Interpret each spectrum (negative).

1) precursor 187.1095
tall (40-100%) | 187.109 [precursor] / 143.119 [C7H15N2O- (CO2 lost)] / 130.088 [C6H12NO2- (C2H3NO lost)]
medium (10-40%) | 73.041 [C2H5N2O-] / 159.879 / 141.869
short (0-10%) | 125.097 / 61.989 / 144.839
-> [M-H]- of C8H16N2O3; a weak lead is Gly-Leu, CC(C)CC(NC(=O)CN)C(=O)O or something close to it. Likely class: Carboxylic acids and derivatives. Estimated probability 0.60. Retention time: 2.8 min. Energy setting: 30.
Candidates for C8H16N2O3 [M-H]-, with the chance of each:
Gly-Leu, CC(C)CC(NC(=O)CN)C(=O)O: 60%
Gly-Ile, CCC(C)C(NC(=O)CN)C(=O)O: 9%
none of these: 31%

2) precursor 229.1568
tall (40-100%) | 229.156 [precursor] / 150.056
medium (10-40%) | 185.166 [C10H21N2O- (CO2 lost)] / 116.072 [C5H10NO2-]
short (0-10%) | 130.087 [C6H12NO2- (C5H9NO lost)] / 69.069 / 69.072
-> C11H21N2O3-; most likely C11H22N2O3 as [M-H]-. No structure assigned. Estimated probability 0.95. Retention time: 2.9 min. Energy setting: 30.
Candidates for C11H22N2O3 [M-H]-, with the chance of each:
Leucylvaline, CC(C)CC(N)C(=O)NC(C(=O)O)C(C)C: 12%
H-Ile-Val-OH, CCC(C)C(N)C(=O)NC(C(=O)O)C(C)C: 4%
none of these: 84%

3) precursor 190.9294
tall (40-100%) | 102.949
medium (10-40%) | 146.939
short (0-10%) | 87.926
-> Likely inorganic or metal-containing ion. Estimated probability 0.80. Retention time: 3.1 min. Energy setting: 30.

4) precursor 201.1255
tall (40-100%) | 201.125 [precursor]
medium (10-40%) | 157.135 [C8H17N2O- (CO2 lost)] / 130.088 [C6H12NO2- (C3H5NO lost)]
short (0-10%) | 87.057 [C3H7N2O-] / 144.944 / 116.941 / 113.953 / 140.108 [C8H14NO- (CH3NO2 lost)] / 100.954 / 173.976 / 83.108 / 172.939 / 121.831 / 53.940
-> C9H17N2O3-; most likely C9H18N2O3 as [M-H]-. No structure assigned. Likely class: Carboxylic acids and derivatives. A better scan would help confirm this. Estimated probability 0.92. Retention time: 3.2 min. Energy setting: 30.
Candidates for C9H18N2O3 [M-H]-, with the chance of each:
Ala-Ile, CCC(C)C(NC(=O)C(C)N)C(=O)O: 15%
Ala-Leu, CC(C)CC(NC(=O)C(C)N)C(=O)O: 12%
none of these: 73%

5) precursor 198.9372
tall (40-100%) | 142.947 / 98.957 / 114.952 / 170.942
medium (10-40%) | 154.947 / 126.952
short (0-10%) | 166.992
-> Likely inorganic or metal-containing ion. Estimated probability 0.80. Retention time: 3.3 min. Energy setting: 30.

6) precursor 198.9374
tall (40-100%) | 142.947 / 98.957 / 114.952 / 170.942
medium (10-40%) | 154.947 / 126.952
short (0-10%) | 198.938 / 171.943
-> Likely inorganic or metal-containing ion. Estimated probability 0.80. Retention time: 3.5 min. Energy setting: 30.

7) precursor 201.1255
tall (40-100%) | 201.125 [precursor] / 157.135 [C8H17N2O- (CO2 lost)]
medium (10-40%) | 130.088 [C6H12NO2- (C3H5NO lost)]
short (0-10%) | 82.996 / 87.057 [C3H7N2O-] / 144.944 / 100.954 / 116.941 / 155.907 / 140.109 [C8H14NO- (CH3NO2 lost)] / 99.931 / 128.948
-> [M-H]- of C9H18N2O3; a weak lead is Ala-Leu, CC(C)CC(NC(=O)C(C)N)C(=O)O or something close to it. Estimated probability 0.54. Retention time: 3.7 min. Energy setting: 30.
Candidates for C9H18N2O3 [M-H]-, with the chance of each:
Ala-Leu, CC(C)CC(NC(=O)C(C)N)C(=O)O: 54%
Ala-Ile, CCC(C)C(NC(=O)C(C)N)C(=O)O: 12%
none of these: 34%

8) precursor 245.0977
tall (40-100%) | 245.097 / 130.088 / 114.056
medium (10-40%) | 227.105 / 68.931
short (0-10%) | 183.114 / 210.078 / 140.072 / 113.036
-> No annotation. Retention time: 3.9 min. Energy setting: 30.

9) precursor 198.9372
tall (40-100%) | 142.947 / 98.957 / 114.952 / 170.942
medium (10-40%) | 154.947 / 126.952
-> Likely inorganic or metal-containing ion. Estimated probability 0.80. Retention time: 4.0 min. Energy setting: 30.

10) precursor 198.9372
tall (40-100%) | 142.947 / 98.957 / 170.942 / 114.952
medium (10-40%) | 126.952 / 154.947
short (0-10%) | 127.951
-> Likely inorganic or metal-containing ion. Estimated probability 0.80. Retention time: 4.3 min. Energy setting: 30.

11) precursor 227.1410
tall (40-100%) | 227.141 [precursor] / 114.056 [C5H8NO2-]
short (0-10%) | 82.066 [C5H8N-] / 183.114 [C9H15N2O2- (C2H4O lost)] / 112.077 [C6H10NO-] / 183.151 [C10H19N2O- (CO2 lost)] / 96.046 [C5H6NO-]
-> [M-H]- of C11H20N2O3; probably Leucylproline, CC(C)CC(N)C(=O)N1CCCC1C(=O)O or a near isomer. Likely class: Carboxylic acids and derivatives. Estimated probability 0.75. Retention time: 4.4 min. Energy setting: 30.
Candidates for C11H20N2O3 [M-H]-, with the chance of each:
Leucylproline, CC(C)CC(N)C(=O)N1CCCC1C(=O)O: 75%
H-Ile-Pro-OH, CCC(C)C(N)C(=O)N1CCCC1C(=O)O: 8%
none of these: 17%

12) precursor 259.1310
tall (40-100%) | 179.035 / 128.036 [C5H6NO3-] / 130.088 [C6H12NO2-]
medium (10-40%) | 135.046 [C8H7O2-] / 259.130 [precursor]
short (0-10%) | 241.121 [C11H17N2O4- (H2O lost)] / 223.110 [C11H15N2O3- (2 H2O lost)] / 96.960 / 197.130 [C10H17N2O2- (CH2O3 lost)]
-> The ion is C11H19N2O5-. Estimated probability 1.00. The spectrum may be mixed. Retention time: 4.5 min. Energy setting: 30.

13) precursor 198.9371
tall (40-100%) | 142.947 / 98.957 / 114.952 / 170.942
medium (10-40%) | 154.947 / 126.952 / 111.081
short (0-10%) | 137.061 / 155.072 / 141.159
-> Likely inorganic or metal-containing ion. Estimated probability 0.80. Retention time: 4.6 min. Energy setting: 30.

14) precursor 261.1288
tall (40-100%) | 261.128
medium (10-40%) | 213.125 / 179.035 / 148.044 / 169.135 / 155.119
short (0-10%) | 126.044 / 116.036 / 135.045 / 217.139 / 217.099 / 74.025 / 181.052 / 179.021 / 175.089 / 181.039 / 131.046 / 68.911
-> Tentative composition C11H19N2O5-. The selected precursor is its M+2 isotope peak. Estimated probability 0.68. Retention time: 4.6 min. Energy setting: 30.

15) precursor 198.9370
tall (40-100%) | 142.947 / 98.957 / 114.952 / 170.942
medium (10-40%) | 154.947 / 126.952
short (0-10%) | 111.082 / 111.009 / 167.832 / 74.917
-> Likely inorganic or metal-containing ion. Estimated probability 0.80. Retention time: 4.8 min. Energy setting: 30.

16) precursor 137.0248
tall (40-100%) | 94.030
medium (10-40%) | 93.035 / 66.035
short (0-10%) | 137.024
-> C7H5O3-; most likely C7H6O3 as [M-H]-. No structure assigned. Much of the strong signal is not assigned to this ion. Retention time: 4.9 min. Energy setting: 30.

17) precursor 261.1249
tall (40-100%) | 261.126 [precursor] / 179.035 / 114.056 [C5H8NO2-]
medium (10-40%) | 135.045 [C8H7O2-] / 91.055 [C7H7-] / 74.025 [C2H4NO2-] / 181.040 / 116.036 [C4H6NO3-]
short (0-10%) | 70.030 [C3H4NO-] / 130.087 [C6H12NO2-] / 146.061 [C9H8NO-] / 137.051 / 126.043 / 59.014 [C2H3O2-] / 98.956 / 132.045 [C8H6NO-]
-> Tentative composition C14H17N2O3-. Estimated probability 0.51. Retention time: 5.3 min. Energy setting: 30.

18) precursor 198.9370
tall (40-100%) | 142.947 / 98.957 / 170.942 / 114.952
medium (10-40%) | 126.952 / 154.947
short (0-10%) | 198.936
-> Likely inorganic or metal-containing ion. Estimated probability 0.80. Retention time: 5.4 min. Energy setting: 30.

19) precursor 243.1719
tall (40-100%) | 243.172 [precursor]
medium (10-40%) | 130.088 [C6H12NO2-] / 199.182 [C11H23N2O- (CO2 lost)]
short (0-10%) | 68.947 / 68.951 / 163.040 / 163.060 / 199.061 / 59.014 [C2H3O2-] / 50.985 / 225.226
-> [M-H]- of C12H24N2O3; a weak lead is Leucylleucine, CC(C)CC(N)C(=O)NC(CC(C)C)C(=O)O or something close to it. Likely class: Carboxylic acids and derivatives. A better scan would help confirm this. Estimated probability 0.61. Retention time: 5.4 min. Energy setting: 30.
Candidates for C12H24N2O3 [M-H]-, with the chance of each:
Leucylleucine, CC(C)CC(N)C(=O)NC(CC(C)C)C(=O)O: 15%
H-Leu-Ile-OH, CCC(C)C(NC(=O)C(N)CC(C)C)C(=O)O: 6%
H-Ile-Leu-OH, CCC(C)C(N)C(=O)NC(CC(C)C)C(=O)O: 4%
Isoleucylisoleucine, CCC(C)C(N)C(=O)NC(C(=O)O)C(C)CC: 3%
none of these: 72%

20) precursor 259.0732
tall (40-100%) | 215.083 [C12H11N2O2- (CO2 lost)] / 171.093 [C11H11N2- (C2O4 lost)] / 86.025 [C3H4NO2-]
medium (10-40%) | 92.051 [C6H6N-] / 179.035 [C9H7O4- (C4H4N2 lost)] / 116.051 [C8H6N-] / 229.120 / 259.073 [precursor] / 130.087 / 143.119 / 142.066 [C10H8N-] / 135.045 [C8H7O2-]
short (0-10%) | 72.009 [C2H2NO2-] / 169.077 [C11H9N2- (C2H2O4 lost)] / 216.086
-> Tentatively O=C(O)C1Cc2c([nH]c3ccccc23)C(C(=O)O)N1 (C13H12N2O4, [M-H]-). Estimated probability 0.62. Retention time: 5.5 min. Energy setting: 30.
Candidates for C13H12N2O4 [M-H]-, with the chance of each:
O=C(O)C1Cc2c([nH]c3ccccc23)C(C(=O)O)N1: 62%
none of these: 38%

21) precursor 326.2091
tall (40-100%) | 326.209 [precursor]
medium (10-40%) | 281.140 / 169.135 [C9H17N2O-] / 116.072 [C5H10NO2-] / 114.056 [C5H8NO2-]
short (0-10%) | 213.126 [C10H17N2O3-] / 309.147 / 130.087 [C6H12NO2-] / 267.031 / 211.146 [C11H19N2O2-] / 282.219 [C15H28N3O2- (CO2 lost)] / 209.130 [C11H17N2O2-] / 147.045 [C9H7O2-] / 61.988 / 85.030 [C4H5O2-] / 171.118 [C13H15-] / 123.081 [C8H11O-] / 155.119 [C8H15N2O-]
-> Tentative composition C16H28N3O4-. Estimated probability 0.87. Retention time: 5.6 min. Energy setting: 30.

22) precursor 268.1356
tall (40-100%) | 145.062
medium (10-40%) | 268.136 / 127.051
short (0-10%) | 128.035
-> Not annotated. Retention time: 5.7 min. Energy setting: 30.

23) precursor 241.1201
tall (40-100%) | 241.120 [precursor] / 197.130 [C10H17N2O2- (CO2 lost)]
medium (10-40%) | 162.056 [C9H8NO2- (C2H9NO2 lost)] / 226.031 / 68.966 / 141.103 [C7H13N2O-] / 82.030 [C4H4NO-] / 195.013
short (0-10%) | 103.920 / 149.913 / 127.051 [C5H7N2O2-] / 193.089 / 194.798 / 112.041 [C5H6NO2-] / 86.932 / 106.895 / 179.986
-> C11H17N2O4-; most likely C11H18N2O4 as [M-H]-. No structure assigned. A better scan would help confirm this. Estimated probability 0.93. Retention time: 5.8 min. Energy setting: 30.
Candidates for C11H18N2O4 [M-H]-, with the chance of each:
CCC=CCC(=O)NC(CCC(N)=O)C(=O)O (in silico): 11%
none of these: 89%

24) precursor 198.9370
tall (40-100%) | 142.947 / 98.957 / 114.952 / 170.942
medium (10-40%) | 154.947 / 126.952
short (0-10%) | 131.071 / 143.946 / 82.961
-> Likely inorganic or metal-containing ion. Estimated probability 0.80. Retention time: 5.9 min. Energy setting: 30.

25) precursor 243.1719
tall (40-100%) | 243.172 [precursor]
medium (10-40%) | 130.087 [C6H12NO2-] / 199.182 [C11H23N2O- (CO2 lost)]
short (0-10%) | 129.103 [C6H13N2O-] / 82.066 [C5H8N-] / 182.155 [C11H20NO- (CH3NO2 lost)] / 59.014 [C2H3O2-]
-> C12H23N2O3-; most likely C12H24N2O3 as [M-H]-. No structure assigned. Likely class: Carboxylic acids and derivatives. Estimated probability 1.00. Retention time: 5.9 min. Energy setting: 30.
Candidates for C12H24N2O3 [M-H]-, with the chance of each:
Leucylleucine, CC(C)CC(N)C(=O)NC(CC(C)C)C(=O)O: 30%
H-Leu-Ile-OH, CCC(C)C(NC(=O)C(N)CC(C)C)C(=O)O: 13%
H-Ile-Leu-OH, CCC(C)C(N)C(=O)NC(CC(C)C)C(=O)O: 5%
Isoleucylisoleucine, CCC(C)C(N)C(=O)NC(C(=O)O)C(C)CC: 4%
none of these: 48%

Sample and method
Instrument: Thermo Scientific Q Exactive Plus
